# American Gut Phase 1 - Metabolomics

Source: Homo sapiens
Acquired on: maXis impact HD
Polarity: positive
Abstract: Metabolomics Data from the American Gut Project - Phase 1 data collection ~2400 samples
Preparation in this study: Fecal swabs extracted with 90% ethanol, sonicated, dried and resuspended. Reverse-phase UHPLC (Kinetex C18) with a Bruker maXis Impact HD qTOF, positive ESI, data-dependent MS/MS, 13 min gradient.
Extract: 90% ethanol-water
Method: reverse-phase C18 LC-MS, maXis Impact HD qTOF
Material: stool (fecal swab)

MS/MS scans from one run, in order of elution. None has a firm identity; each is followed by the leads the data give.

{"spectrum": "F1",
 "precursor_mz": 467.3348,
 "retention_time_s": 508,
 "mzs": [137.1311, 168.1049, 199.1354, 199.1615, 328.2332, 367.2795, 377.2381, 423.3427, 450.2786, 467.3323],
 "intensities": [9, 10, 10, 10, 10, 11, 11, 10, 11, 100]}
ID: Best ion formula, uncertain: C25H48NaO6+. Another ion of the same compound would help confirm this.

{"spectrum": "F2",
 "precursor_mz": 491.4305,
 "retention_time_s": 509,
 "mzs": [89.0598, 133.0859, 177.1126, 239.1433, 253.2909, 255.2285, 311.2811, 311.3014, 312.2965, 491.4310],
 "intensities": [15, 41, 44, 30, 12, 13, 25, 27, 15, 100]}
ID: C28H59O6+; most likely C28H58O6 as [M+H]+. No structure assigned.

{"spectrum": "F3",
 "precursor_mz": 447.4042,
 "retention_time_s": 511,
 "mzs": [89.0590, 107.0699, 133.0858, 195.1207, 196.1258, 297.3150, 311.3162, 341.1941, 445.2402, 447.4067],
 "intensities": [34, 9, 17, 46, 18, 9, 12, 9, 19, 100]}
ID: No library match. No confident formula. Low-mass fragments fit 133.0858 C6H13O3+, 107.0699 C4H11O3+, 89.0590 C4H9O2+. Possible markers: 133.0858 (polyethylene glycol unit), 89.0590 (polyethylene glycol unit).

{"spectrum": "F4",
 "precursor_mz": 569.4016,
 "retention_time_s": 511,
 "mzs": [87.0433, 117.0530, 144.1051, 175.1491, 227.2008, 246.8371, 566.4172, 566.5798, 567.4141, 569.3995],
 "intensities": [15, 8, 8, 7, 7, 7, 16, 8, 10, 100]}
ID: Best ion formula, uncertain: C30H58NaO8+. This scan alone may not settle the call.

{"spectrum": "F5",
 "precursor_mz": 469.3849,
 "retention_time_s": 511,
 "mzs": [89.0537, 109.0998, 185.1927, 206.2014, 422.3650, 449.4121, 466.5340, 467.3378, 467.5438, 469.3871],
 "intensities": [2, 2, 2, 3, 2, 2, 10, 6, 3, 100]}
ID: Composition C26H54NaO5+; not identified further. Another ion of the same compound would help confirm this.

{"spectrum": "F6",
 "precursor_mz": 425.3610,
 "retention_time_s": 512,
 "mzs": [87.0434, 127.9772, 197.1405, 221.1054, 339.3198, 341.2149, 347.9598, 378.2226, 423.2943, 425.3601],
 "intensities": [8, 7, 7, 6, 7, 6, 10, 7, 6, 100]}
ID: Best ion formula, uncertain: C26H49O4+. This scan alone may not settle the call.

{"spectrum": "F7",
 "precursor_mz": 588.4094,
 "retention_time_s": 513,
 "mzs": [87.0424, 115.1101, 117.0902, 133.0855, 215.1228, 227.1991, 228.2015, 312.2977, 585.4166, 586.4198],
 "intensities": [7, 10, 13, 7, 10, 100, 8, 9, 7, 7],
 "ion": ["", "", "C6H13O2+", "", "", "C14H27O2+", "", "", "", ""]}
ID: Best ion formula, uncertain: C31H58NO9+. This scan alone may not settle the call. Estimated probability 0.68.

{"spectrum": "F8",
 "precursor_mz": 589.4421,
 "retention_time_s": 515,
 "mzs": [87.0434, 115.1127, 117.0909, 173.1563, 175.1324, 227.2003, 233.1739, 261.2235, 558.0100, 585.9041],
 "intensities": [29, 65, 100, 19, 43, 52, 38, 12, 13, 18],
 "ion": ["C4H7O2+", "", "C6H13O2+", "", "C9H19O3+", "C14H27O2+", "C12H25O4+", "", "", ""]}
ID: Best ion formula, uncertain: C36H61O6+. This scan alone may not settle the call. Estimated probability 0.82.

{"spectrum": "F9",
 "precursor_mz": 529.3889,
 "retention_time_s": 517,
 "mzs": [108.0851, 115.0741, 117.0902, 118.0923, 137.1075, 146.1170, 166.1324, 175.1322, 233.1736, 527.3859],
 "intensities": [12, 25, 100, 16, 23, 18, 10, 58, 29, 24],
 "ion": ["", "C6H11O2+", "C6H13O2+", "", "", "", "", "C9H19O3+", "C12H25O4+", ""]}
ID: Best ion formula, uncertain: C33H53O5+. This scan alone may not settle the call. Estimated probability 0.78.

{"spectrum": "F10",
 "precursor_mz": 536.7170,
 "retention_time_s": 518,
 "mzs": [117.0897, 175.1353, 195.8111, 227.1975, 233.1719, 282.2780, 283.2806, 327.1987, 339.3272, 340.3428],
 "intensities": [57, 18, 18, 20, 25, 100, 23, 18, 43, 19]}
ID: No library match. No confident formula.

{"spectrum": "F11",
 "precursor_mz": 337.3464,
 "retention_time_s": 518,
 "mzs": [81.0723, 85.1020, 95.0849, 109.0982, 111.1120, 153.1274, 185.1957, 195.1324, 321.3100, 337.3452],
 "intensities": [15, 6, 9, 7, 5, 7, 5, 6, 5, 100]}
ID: Best ion formula, uncertain: C23H45O+.

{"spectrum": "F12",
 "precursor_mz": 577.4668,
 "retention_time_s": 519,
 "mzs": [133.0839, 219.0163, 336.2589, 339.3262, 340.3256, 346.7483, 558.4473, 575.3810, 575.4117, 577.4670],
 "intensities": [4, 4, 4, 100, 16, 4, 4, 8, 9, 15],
 "ion": ["", "", "", "C22H43O2+", "", "", "", "", "", "C32H65O8+ precursor"]}
ID: Best ion formula, uncertain: C32H65O8+. This scan alone may not settle the call. Estimated probability 0.79.

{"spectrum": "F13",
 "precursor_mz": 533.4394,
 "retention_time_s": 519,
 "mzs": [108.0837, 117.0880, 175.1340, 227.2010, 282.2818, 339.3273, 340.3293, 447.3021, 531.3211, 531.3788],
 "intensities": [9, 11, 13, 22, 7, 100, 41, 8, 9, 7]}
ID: Best ion formula, uncertain: C30H61O7+. This scan alone may not settle the call.

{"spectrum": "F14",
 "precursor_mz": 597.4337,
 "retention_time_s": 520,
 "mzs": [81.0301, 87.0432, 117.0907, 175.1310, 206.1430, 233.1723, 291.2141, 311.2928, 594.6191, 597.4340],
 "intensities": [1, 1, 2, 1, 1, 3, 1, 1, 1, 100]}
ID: Best ion formula, uncertain: C32H62NaO8+. Another ion of the same compound would help confirm this.

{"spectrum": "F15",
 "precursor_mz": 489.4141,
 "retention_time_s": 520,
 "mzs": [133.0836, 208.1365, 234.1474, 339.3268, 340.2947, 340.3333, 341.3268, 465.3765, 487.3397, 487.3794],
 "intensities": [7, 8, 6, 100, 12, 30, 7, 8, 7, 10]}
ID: Best ion formula, uncertain: C28H57O6+. This scan alone may not settle the call.

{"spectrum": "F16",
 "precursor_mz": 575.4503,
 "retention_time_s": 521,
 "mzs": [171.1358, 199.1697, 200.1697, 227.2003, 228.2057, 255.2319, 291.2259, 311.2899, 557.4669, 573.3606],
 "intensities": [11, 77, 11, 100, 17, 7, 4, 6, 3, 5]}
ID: Best ion formula, uncertain: C32H63O8+. This scan alone may not settle the call.

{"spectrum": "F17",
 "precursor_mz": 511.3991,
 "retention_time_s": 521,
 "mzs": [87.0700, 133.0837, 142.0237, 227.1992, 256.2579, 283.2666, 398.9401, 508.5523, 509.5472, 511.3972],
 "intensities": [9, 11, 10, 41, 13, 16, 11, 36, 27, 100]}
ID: Best ion formula, uncertain: C28H56NaO6+. This scan alone may not settle the call.

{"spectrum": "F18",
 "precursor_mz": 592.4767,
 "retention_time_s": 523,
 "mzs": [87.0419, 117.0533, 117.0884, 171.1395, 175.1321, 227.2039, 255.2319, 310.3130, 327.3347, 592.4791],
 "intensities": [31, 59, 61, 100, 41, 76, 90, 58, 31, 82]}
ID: Best ion formula, uncertain: C32H66NO8+. This scan alone may not settle the call.

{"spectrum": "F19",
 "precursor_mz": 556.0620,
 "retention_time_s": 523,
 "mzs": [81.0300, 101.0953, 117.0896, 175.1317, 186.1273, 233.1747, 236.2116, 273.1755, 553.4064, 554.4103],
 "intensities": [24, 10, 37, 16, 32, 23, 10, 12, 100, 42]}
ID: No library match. No confident formula.

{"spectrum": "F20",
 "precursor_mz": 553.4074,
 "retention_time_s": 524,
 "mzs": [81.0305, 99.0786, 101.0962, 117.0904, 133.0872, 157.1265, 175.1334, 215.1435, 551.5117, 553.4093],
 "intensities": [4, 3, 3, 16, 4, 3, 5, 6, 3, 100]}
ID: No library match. No confident formula. Low-mass fragments fit 101.0962 C6H13O+.

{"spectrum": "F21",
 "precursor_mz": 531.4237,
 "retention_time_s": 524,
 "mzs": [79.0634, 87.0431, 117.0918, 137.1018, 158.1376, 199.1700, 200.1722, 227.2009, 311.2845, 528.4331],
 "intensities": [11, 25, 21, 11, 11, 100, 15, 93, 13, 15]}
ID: Best ion formula, uncertain: C30H59O7+. This scan alone may not settle the call.

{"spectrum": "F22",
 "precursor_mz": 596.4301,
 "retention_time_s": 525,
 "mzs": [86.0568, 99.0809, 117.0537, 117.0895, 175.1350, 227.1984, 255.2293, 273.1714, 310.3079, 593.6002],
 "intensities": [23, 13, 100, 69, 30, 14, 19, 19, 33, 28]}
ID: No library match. No confident formula. Low-mass fragments fit 117.0537 C5H9O3+, 99.0809 C6H11O+.

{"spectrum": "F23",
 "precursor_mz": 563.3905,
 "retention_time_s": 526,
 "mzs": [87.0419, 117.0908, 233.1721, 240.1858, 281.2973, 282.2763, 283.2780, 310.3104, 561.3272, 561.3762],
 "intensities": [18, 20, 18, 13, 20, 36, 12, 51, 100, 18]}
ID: Best ion formula, uncertain: C33H55O7+. This scan alone may not settle the call. Much of the strong signal is not assigned to this ion.

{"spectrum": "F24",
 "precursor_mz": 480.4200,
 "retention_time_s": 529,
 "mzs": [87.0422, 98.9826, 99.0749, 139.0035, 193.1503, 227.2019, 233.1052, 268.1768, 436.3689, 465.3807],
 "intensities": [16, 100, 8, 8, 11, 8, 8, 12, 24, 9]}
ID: Best ion formula, uncertain: C26H59NO4P+. This scan alone may not settle the call. Much of the strong signal is not assigned to this ion.

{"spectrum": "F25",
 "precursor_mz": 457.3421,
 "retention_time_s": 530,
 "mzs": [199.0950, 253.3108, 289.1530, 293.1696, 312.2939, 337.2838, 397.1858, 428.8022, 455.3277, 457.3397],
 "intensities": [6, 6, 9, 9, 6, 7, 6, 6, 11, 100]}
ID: Best ion formula, uncertain: C24H51NaO4P+. This scan alone may not settle the call.

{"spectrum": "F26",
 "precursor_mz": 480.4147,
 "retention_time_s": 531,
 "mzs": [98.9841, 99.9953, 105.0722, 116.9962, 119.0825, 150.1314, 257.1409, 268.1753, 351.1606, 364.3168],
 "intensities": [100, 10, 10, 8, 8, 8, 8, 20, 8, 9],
 "ion": ["H4O4P+", "", "", "", "", "", "", "", "", ""]}
ID: Best ion formula, uncertain: C26H59NO4P+. This scan alone may not settle the call. Estimated probability 0.65.
Chance of each structure for C26H55O4P [M+NH4]+: didodecyl ethyl phosphate, CCCCCCCCCCCCOP(=O)(OCC)OCCCCCCCCCCCC 0.20 | something else 0.80

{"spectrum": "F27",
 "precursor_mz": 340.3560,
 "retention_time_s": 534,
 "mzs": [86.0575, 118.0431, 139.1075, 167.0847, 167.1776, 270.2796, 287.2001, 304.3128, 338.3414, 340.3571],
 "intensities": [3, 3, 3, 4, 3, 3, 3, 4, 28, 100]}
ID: Composition C22H46NO+; not identified further. This scan alone may not settle the call.

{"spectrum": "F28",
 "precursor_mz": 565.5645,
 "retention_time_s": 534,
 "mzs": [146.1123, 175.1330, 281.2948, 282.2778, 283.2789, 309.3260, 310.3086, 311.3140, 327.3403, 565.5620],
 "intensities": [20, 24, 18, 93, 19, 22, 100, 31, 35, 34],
 "ion": ["", "", "C18H37N2+", "C18H36NO+", "", "C20H41N2+", "C20H40NO+", "", "", "C36H73N2O2+ precursor"]}
ID: C36H73N2O2+; most likely C36H72N2O2 as [M+H]+. No structure assigned. This scan alone may not settle the call. Estimated probability 0.71.
Chance of each structure for C36H72N2O2 [M+H]+: N-[2-(hexadecanoylamino)ethyl]octadecanamide, CCCCCCCCCCCCCCCCCC(=O)NCCNC(=O)CCCCCCCCCCCCCCC 0.21 | N-[4-(hexadecanoylamino)butyl]hexadecanamide, CCCCCCCCCCCCCCCC(=O)NCCCCNC(=O)CCCCCCCCCCCCCCC 0.12 | something else 0.67

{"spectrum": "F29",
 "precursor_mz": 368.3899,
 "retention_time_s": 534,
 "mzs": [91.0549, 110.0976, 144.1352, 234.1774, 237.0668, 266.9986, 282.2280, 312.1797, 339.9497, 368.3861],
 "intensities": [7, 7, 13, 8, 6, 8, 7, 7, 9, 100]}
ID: Composition C24H50NO+; not identified further. This scan alone may not settle the call.

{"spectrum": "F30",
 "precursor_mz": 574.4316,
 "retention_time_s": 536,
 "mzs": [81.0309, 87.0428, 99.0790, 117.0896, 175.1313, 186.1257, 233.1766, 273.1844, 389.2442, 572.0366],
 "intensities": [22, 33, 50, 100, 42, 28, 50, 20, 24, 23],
 "ion": ["", "C4H7O2+", "C6H11O+", "C6H13O2+", "C9H19O3+", "C13H16N+", "C15H23NO+•", "C18H25O2+", "", ""]}
ID: Best ion formula, uncertain: C31H60NO8+. Estimated probability 0.57.

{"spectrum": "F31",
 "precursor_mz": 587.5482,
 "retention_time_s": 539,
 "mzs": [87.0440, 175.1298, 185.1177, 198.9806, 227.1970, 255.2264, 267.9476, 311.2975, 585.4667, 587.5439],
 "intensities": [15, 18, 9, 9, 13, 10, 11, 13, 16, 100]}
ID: Best ion formula, uncertain: C36H72N2NaO2+. Another ion of the same compound would help confirm this.

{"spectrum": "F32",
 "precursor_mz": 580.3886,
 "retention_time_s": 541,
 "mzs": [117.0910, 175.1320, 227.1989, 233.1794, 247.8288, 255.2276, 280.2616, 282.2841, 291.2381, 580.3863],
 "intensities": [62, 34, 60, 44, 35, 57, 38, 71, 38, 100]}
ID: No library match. No confident formula. Low-mass fragments fit 117.0910 C6H13O2+.

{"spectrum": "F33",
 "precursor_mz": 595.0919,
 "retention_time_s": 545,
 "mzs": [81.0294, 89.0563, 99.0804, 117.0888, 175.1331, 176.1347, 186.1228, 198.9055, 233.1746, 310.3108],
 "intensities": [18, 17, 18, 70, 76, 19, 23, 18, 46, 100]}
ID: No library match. No confident formula. Low-mass fragments fit 99.0804 C6H11O+.

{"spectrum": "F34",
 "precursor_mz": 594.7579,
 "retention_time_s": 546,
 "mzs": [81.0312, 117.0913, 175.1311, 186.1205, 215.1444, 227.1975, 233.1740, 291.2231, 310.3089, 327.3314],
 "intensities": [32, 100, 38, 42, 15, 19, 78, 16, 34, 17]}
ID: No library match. No confident formula. Low-mass fragments fit 117.0913 C6H13O2+.
